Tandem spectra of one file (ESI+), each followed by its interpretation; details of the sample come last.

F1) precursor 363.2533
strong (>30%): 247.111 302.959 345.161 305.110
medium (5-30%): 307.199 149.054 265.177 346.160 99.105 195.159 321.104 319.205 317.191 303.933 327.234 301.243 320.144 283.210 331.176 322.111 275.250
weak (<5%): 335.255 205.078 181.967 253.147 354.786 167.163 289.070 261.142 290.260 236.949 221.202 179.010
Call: Ion formula probably C22H35O4+. Much of the strong signal is not assigned to this ion. RT 84.3 min.

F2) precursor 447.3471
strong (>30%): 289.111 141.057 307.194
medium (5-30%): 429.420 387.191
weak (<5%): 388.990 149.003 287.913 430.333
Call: Ion formula probably C28H47O4+. This scan alone may not settle the call. Much of the strong signal is not assigned to this ion. RT 84.4 min.

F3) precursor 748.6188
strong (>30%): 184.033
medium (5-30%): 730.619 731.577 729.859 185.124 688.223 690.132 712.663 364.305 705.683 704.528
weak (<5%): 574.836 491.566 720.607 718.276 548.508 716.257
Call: Ion formula probably C42H87NO7P+. This scan alone may not settle the call. RT 85.0 min.

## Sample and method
Source: Homo sapiens
Acquired on: LTQ Orbitrap Velos
This injection: time: 48 h; method: lipidomics LC-MS/MS, positive mode, C18 column, LTQ Orbitrap Velos; material: cultured lung cells, lipid extract; strain: Calu-3; treatment: mock infection; extract: MPLEx chloroform/methanol, organic phase (lipids)
Title: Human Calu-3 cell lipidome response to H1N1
Tags: omics, lipidomics, H7N9
